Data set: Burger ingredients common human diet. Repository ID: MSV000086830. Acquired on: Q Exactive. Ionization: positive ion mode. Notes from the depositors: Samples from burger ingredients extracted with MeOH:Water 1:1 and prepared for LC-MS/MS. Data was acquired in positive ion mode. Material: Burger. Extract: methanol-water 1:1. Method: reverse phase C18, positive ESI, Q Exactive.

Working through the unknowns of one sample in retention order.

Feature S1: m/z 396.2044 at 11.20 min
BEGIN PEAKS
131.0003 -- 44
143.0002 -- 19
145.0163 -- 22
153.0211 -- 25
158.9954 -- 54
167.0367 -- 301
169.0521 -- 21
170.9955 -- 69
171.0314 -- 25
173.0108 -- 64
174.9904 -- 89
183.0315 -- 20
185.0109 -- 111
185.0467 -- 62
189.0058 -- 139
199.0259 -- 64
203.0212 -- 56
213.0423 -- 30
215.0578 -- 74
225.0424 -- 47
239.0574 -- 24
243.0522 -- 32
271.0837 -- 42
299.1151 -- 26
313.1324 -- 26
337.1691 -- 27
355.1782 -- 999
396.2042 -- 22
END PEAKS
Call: Likely metal adduct ion.

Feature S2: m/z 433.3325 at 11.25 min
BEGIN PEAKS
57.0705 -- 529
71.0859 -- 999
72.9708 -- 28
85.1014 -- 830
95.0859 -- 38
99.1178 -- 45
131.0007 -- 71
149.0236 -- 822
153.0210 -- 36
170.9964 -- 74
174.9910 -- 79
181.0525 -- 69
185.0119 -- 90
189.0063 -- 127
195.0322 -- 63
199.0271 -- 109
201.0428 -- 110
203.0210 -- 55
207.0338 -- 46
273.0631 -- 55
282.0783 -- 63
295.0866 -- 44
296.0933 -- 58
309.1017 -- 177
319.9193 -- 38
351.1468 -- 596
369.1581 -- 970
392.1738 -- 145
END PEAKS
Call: C27H45O4+; most likely C27H44O4 as [M+H]+. No structure assigned. Class: Benzene and substituted derivatives.
Ranked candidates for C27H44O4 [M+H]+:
  26% 2-O-decyl 1-O-nonyl benzene-1,2-dicarboxylate, CCCCCCCCCCOC(=O)c1ccccc1C(=O)OCCCCCCCCC
  15% CC(C)CCCCCCCOC(=O)c1ccccc1C(=O)OCCCCCCC(C)C
  3% 1-O-decyl 2-O-(7-methyloctyl) benzene-1,2-dicarboxylate, CCCCCCCCCCOC(=O)c1ccccc1C(=O)OCCCCCCC(C)C
  3% 2-O-(8-methylnonyl) 1-O-nonyl benzene-1,2-dicarboxylate, CCCCCCCCCOC(=O)c1ccccc1C(=O)OCCCCCCCC(C)C
  53% other
Fragment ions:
  149.0236 = C8H5O3+
  99.1178 = C7H15+
  85.1014 = C6H13+
  71.0859 = C5H11+
  57.0705 = C4H9+

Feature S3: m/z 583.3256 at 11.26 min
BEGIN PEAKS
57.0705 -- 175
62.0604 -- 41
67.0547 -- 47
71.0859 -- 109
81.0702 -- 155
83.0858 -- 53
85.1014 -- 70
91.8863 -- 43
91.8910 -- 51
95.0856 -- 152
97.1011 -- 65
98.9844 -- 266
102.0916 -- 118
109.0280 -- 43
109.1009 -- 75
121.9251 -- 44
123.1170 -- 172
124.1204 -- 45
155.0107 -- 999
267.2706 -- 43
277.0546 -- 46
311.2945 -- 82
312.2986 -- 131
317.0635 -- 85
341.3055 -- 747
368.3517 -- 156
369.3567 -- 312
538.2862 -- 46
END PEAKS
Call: A weak lead: LPI 18:0, C27H53O12P, [M+H-H2O]+.
Fragment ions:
  341.3055 = C21H41O3+
  317.0635 = C9H18O10P+
  311.2945 = C20H39O2+
  155.0107 = C3H8O5P+
  123.1170 = C9H15+
  109.1009 = C8H13+
  109.0280 = C6H5O2+
  98.9844 = H4O4P+
  97.1011 = C7H13+
  95.0856 = C7H11+
  85.1014 = C6H13+
  83.0858 = C6H11+
  81.0702 = C6H9+
  71.0859 = C5H11+
  67.0547 = C5H7+
  57.0705 = C4H9+

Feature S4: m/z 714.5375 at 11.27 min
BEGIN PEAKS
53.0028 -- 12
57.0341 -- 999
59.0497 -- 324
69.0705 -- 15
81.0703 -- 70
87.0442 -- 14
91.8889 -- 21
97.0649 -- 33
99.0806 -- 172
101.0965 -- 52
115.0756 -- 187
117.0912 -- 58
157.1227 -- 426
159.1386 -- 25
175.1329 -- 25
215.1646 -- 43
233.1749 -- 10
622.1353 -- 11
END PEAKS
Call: Tentative composition C36H76NO12+.
Ranked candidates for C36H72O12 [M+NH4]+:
  14% C=CCOCC(C)OCC(C)OCC(C)OCC(C)OCC(C)OCC(C)OCC(C)OCC(C)OCC(C)OCC(C)OCC(C)O (in silico)
  86% other
Fragment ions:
  215.1646 = C12H23O3+
  157.1227 = C9H17O2+
  117.0912 = C6H13O2+
  115.0756 = C6H11O2+
  101.0965 = C6H13O+
  99.0806 = C6H11O+
  81.0703 = C6H9+
  59.0497 = C3H7O+
  57.0341 = C3H5O+

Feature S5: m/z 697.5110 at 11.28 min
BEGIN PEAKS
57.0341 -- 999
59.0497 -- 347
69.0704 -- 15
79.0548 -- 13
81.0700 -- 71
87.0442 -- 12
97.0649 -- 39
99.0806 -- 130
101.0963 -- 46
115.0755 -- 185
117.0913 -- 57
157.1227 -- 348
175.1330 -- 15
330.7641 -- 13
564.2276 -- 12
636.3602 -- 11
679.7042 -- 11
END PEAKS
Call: Tentative composition C36H73O12+.
Ranked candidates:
  11% PPG (12), CC(O)COC(C)COC(C)COC(C)COC(C)COC(C)COC(C)COC(C)COC(C)COC(C)COC(C)COC(C)CO as [M+H-H2O]+
  6% C=CCOCC(C)OCC(C)OCC(C)OCC(C)OCC(C)OCC(C)OCC(C)OCC(C)OCC(C)OCC(C)OCC(C)O as [M+H]+ (in silico)
  5% C=CCOC(C)COC(C)COC(C)COC(C)COC(C)COC(C)COC(C)COC(C)COC(C)COC(C)COC(C)CO as [M+H]+ (in silico)
  5% C=CCOCC(C)OCC(C)OCC(C)OCC(C)OCC(C)O as [2M+H]+
  73% other
Fragment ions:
  157.1227 = C9H17O2+
  117.0913 = C6H13O2+
  115.0755 = C6H11O2+
  101.0963 = C6H13O+
  99.0806 = C6H11O+
  81.0700 = C6H9+
  59.0497 = C3H7O+
  57.0341 = C3H5O+

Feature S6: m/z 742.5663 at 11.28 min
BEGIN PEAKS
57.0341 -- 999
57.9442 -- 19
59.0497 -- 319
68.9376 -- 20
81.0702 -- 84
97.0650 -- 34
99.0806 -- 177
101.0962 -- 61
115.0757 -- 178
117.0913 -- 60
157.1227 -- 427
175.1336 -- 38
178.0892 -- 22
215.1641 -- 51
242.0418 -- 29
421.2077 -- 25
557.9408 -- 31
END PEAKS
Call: Tentative composition C38H80NO12+.
Ranked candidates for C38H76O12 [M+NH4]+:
  14% C=CCOC(C)COC(C)COC(C)COC(C)COC(C)COC(C)COC(C)COC(C)COC(C)COC(C)COC(C)COCC (in silico)
  86% other
Fragment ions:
  215.1641 = C12H23O3+
  157.1227 = C9H17O2+
  117.0913 = C6H13O2+
  115.0757 = C6H11O2+
  101.0962 = C6H13O+
  99.0806 = C6H11O+
  81.0702 = C6H9+
  59.0497 = C3H7O+
  57.0341 = C3H5O+

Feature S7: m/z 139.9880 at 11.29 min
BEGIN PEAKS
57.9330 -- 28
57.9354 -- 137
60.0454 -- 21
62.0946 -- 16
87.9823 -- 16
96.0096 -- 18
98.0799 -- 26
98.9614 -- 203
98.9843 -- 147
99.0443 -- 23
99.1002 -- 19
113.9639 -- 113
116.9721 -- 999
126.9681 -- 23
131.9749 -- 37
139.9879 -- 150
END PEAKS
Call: Likely inorganic or metal-containing ion. This scan alone may not settle the call.

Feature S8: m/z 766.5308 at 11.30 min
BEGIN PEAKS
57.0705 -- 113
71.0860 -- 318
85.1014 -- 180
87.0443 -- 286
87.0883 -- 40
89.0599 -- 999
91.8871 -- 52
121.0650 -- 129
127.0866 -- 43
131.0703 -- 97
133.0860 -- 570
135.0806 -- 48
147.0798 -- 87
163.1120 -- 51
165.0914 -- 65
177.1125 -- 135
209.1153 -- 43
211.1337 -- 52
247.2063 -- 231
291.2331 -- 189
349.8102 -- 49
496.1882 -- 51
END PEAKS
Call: Tentatively CCCCCCCCCc1ccc(OCCOCCOCCOCCOCCOCCOCCOCCOCCOCCOCCOCCO)cc1 or a related isomer (C39H72O13, [M+NH4]+). Class: Phenol ethers.
Ranked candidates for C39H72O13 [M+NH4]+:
  34% CCCCCCCCCc1ccc(OCCOCCOCCOCCOCCOCCOCCOCCOCCOCCOCCOCCO)cc1
  10% CCCCCCC(C)(C)c1ccc(OCCOCCOCCOCCOCCOCCOCCOCCOCCOCCOCCOCCO)cc1
  6% CCC(C)CCC(CC)c1ccc(OCCOCCOCCOCCOCCOCCOCCOCCOCCOCCOCCOCCO)cc1
  3% CCCCC(CCCC)c1ccc(OCCOCCOCCOCCOCCOCCOCCOCCOCCOCCOCCOCCO)cc1
  47% other
Fragment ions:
  291.2331 = C19H31O2+
  247.2063 = C17H27O+
  211.1337 = C12H19O3+
  177.1125 = C8H17O4+
  165.0914 = C10H13O2+
  163.1120 = C11H15O+
  147.0798 = C10H11O+
  135.0806 = C9H11O+
  133.0860 = C6H13O3+
  131.0703 = C6H11O3+
  121.0650 = C8H9O+
  89.0599 = C4H9O2+
  87.0443 = C4H7O2+
  85.1014 = C6H13+
  71.0860 = C5H11+
  57.0705 = C4H9+

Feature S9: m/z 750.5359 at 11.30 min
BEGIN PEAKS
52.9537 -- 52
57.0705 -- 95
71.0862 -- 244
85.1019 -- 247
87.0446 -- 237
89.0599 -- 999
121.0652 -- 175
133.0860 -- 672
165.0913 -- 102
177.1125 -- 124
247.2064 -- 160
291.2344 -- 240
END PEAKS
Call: Tentative composition C39H76NO12+.
Ranked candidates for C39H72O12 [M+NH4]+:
  13% CCCCCCCCCc1ccc(OCCOCCOCCOCCOCCOCCOCCOCCOCCOCCOCCOCC)cc1
  87% other
Fragment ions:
  247.2064 = C17H27O+
  177.1125 = C8H17O4+
  165.0913 = C10H13O2+
  133.0860 = C6H13O3+
  121.0652 = C8H9O+
  89.0599 = C4H9O2+
  87.0446 = C4H7O2+
  85.1019 = C6H13+
  71.0862 = C5H11+
  57.0705 = C4H9+

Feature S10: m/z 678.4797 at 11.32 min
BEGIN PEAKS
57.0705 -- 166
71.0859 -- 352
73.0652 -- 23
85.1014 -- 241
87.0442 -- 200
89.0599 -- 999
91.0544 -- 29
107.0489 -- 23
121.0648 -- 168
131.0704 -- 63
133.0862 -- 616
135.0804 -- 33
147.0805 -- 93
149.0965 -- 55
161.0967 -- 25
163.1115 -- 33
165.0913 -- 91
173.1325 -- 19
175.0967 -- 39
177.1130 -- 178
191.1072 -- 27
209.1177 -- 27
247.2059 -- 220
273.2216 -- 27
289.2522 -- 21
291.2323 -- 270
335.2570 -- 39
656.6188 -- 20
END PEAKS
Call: Tentatively CC(C)CCCCCCc1ccc(OCCOCCOCCOCCOCCOCCOCCOCCOCCOCCO)cc1 or a related isomer (C35H64O11, [M+NH4]+). Class: Phenol ethers.
Ranked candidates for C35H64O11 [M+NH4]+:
  29% CCCCCCCCCc1ccc(OCCOCCOCCOCCOCCOCCOCCOCCOCCOCCO)cc1
  14% CCCCCCC(C)(C)c1ccc(OCCOCCOCCOCCOCCOCCOCCOCCOCCOCCO)cc1
  6% CC(C)C(C)CC(C)(C)c1ccc(OCCOCCOCCOCCOCCOCCOCCOCCOCCOCCO)cc1
  3% CC(C)CCCCCCc1ccc(OCCOCCOCCOCCOCCOCCOCCOCCOCCOCCO)cc1
  48% other
Fragment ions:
  291.2323 = C19H31O2+
  247.2059 = C17H27O+
  177.1130 = C8H17O4+
  165.0913 = C10H13O2+
  149.0965 = C10H13O+
  147.0805 = C10H11O+
  133.0862 = C6H13O3+
  131.0704 = C6H11O3+
  121.0648 = C8H9O+
  89.0599 = C4H9O2+
  87.0442 = C4H7O2+
  85.1014 = C6H13+
  71.0859 = C5H11+
  57.0705 = C4H9+

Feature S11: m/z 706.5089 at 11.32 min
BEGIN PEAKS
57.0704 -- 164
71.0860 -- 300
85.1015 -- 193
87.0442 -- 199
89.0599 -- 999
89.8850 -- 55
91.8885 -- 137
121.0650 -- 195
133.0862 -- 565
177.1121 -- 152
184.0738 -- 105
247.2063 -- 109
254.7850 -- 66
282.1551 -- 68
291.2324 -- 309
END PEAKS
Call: Tentatively CCCCCCCCCc1ccc(OCCOCCOCCOCCOCCOCCOCCOCCOCCOCCOCC)cc1 or a related isomer (C37H68O11, [M+NH4]+).
Ranked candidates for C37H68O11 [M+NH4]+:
  23% CCCCCCCCCc1ccc(OCCOCCOCCOCCOCCOCCOCCOCCOCCOCCOCC)cc1
  4% CCCCCCCCCCCc1ccc(OCCOCCOCCOCCOCCOCCOCCOCCOCCOCCO)cc1 (in silico)
  73% other
Fragment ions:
  291.2324 = C19H31O2+
  282.1551 = C11H24NO7+
  247.2063 = C17H27O+
  184.0738 = C9H12O4+•
  121.0650 = C8H9O+
  87.0442 = C4H7O2+
  85.1015 = C6H13+
  71.0860 = C5H11+
  57.0704 = C4H9+

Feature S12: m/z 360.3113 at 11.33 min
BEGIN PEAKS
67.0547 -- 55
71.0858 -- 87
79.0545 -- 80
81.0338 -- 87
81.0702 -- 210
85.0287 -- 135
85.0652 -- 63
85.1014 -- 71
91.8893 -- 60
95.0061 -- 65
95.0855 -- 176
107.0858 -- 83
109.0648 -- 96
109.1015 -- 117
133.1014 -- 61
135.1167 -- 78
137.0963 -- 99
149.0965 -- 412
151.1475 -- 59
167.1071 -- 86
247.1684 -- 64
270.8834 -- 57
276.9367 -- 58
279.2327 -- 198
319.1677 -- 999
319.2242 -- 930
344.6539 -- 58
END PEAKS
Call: Tentative composition C20H42NO4+. Another ion of the same compound would help confirm this. Some main peaks are unassigned, so the spectrum may be mixed.

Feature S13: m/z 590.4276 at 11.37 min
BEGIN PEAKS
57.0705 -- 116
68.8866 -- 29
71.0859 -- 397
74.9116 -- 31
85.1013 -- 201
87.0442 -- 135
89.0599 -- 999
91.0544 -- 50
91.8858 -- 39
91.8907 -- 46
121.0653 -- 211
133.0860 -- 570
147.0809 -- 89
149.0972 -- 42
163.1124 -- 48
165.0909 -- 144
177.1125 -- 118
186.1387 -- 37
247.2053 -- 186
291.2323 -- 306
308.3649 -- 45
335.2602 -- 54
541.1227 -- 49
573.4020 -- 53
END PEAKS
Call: Tentatively CCCCCCCCCc1ccc(OCCOCCOCCOCCOCCOCCOCCOCCO)cc1 or a related isomer (C31H56O9, [M+NH4]+). Class: Phenol ethers.
Ranked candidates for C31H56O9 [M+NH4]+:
  42% CCCCCCCCCc1ccc(OCCOCCOCCOCCOCCOCCOCCOCCO)cc1
  7% CCCCCCC(C)(C)c1ccc(OCCOCCOCCOCCOCCOCCOCCOCCO)cc1
  3% CCC(C)CCC(CC)c1ccc(OCCOCCOCCOCCOCCOCCOCCOCCO)cc1
  48% other
Fragment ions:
  573.4020 = C31H57O9+ loss of NH3
  291.2323 = C19H31O2+
  247.2053 = C17H27O+
  165.0909 = C10H13O2+
  163.1124 = C11H15O+
  149.0972 = C10H13O+
  147.0809 = C10H11O+
  121.0653 = C8H9O+
  91.0544 = C7H7+
  87.0442 = C4H7O2+
  85.1013 = C6H13+
  71.0859 = C5H11+
  57.0705 = C4H9+

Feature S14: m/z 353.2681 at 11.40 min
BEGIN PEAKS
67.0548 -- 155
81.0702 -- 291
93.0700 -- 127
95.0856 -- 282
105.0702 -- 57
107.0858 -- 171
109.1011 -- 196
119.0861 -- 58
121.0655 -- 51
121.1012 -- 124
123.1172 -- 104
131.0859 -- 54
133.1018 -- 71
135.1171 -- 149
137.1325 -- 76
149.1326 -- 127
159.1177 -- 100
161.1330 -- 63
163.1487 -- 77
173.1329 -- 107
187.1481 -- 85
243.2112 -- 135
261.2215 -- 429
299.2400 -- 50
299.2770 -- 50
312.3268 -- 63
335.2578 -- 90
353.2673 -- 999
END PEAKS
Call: A weak lead: MG 18:3, C21H36O4, [M+H]+.
Fragment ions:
  353.2673 = precursor
  335.2578 = C21H35O3+ loss of H2O
  261.2215 = C18H29O+ loss of C3H8O3
  243.2112 = C18H27+ loss of C3H10O4
  187.1481 = C14H19+ loss of C7H18O4
  173.1329 = C13H17+ loss of C8H20O4
  163.1487 = C12H19+ loss of C9H18O4
  161.1330 = C12H17+ loss of C9H20O4
  159.1177 = C12H15+ loss of C9H22O4
  149.1326 = C11H17+
  137.1325 = C10H17+
  135.1171 = C10H15+
  133.1018 = C10H13+
  131.0859 = C10H11+
  123.1172 = C9H15+
  121.1012 = C9H13+
  121.0655 = C8H9O+
  119.0861 = C9H11+
  109.1011 = C8H13+
  107.0858 = C8H11+
  105.0702 = C8H9+
  95.0856 = C7H11+
  93.0700 = C7H9+
  81.0702 = C6H9+
  67.0548 = C5H7+

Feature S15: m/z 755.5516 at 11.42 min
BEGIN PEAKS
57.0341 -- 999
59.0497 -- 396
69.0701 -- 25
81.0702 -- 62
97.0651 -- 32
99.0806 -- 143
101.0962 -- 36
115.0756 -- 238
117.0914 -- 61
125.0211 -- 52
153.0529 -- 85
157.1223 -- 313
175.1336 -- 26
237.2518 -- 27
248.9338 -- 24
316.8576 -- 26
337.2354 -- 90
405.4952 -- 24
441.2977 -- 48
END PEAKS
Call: Tentative composition C39H79O13+. Another ion of the same compound would help confirm this.
Fragment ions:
  157.1223 = C9H17O2+
  117.0914 = C6H13O2+
  115.0756 = C6H11O2+
  99.0806 = C6H11O+
  81.0702 = C6H9+
  59.0497 = C3H7O+
  57.0341 = C3H5O+

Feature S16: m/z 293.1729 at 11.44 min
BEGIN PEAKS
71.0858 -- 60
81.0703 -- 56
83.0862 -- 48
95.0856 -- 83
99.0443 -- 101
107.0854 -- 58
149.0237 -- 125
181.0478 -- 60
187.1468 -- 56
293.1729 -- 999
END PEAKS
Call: Tentative composition C15H26NaO4+.
Fragment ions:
  293.1729 = precursor
  181.0478 = C7H10NaO4+ loss of C8H16
  107.0854 = C8H11+ loss of C7H15NaO4
  99.0443 = C5H7O2+ loss of C10H19NaO2
  95.0856 = C7H11+ loss of C8H15NaO4
  83.0862 = C6H11+
  81.0703 = C6H9+
  71.0858 = C5H11+

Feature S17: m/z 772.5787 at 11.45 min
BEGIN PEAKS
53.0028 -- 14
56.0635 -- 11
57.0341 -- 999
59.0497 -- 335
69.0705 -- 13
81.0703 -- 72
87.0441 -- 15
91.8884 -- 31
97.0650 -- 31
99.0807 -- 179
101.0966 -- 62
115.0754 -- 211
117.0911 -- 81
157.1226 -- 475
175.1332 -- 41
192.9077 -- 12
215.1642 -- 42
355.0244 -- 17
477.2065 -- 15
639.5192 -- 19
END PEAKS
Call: C39H82NO13+; most likely C39H78O13 as [M+NH4]+. No structure assigned.
Ranked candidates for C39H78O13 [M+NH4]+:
  13% C=CCOCC(C)OCC(C)OCC(C)OCC(C)OCC(C)OCC(C)OCC(C)OCC(C)OCC(C)OCC(C)OCC(C)OCC(C)O (in silico)
  6% C=CCOC(C)COC(C)COC(C)COC(C)COC(C)COC(C)COC(C)COC(C)COC(C)COC(C)COC(C)COC(C)CO (in silico)
  81% other
Fragment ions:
  215.1642 = C12H23O3+
  175.1332 = C9H19O3+
  157.1226 = C9H17O2+
  117.0911 = C6H13O2+
  115.0754 = C6H11O2+
  101.0966 = C6H13O+
  99.0807 = C6H11O+
  81.0703 = C6H9+
  59.0497 = C3H7O+
  57.0341 = C3H5O+

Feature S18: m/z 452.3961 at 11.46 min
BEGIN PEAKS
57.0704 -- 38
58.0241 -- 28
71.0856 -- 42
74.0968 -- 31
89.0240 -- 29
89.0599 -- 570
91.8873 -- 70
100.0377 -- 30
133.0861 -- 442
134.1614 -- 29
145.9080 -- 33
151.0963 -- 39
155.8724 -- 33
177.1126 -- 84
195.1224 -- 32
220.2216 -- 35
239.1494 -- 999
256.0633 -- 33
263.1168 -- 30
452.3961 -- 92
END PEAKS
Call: [M+NH4]+ of C24H50O6; probably CCCCCCCCCCCCCCOCCOCCOCCOCCOCCO or a near isomer. Class: Organooxygen compounds.
Ranked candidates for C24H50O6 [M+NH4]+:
  74% CCCCCCCCCCCCCCOCCOCCOCCOCCOCCO
  26% other
Fragment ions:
  452.3961 = precursor
  239.1494 = C10H23O6+
  71.0856 = C5H11+

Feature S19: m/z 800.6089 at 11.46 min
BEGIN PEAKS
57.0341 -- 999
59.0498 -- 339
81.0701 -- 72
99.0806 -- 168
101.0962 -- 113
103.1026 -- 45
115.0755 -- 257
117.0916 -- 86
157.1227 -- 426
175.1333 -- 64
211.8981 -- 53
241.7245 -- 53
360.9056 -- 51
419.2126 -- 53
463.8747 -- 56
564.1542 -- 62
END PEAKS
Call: Tentative composition C41H86NO13+.
Fragment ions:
  419.2126 = C16H35O12+
  175.1333 = C9H19O3+
  157.1227 = C9H17O2+
  117.0916 = C6H13O2+
  115.0755 = C6H11O2+
  101.0962 = C6H13O+
  99.0806 = C6H11O+
  81.0701 = C6H9+
  59.0498 = C3H7O+
  57.0341 = C3H5O+
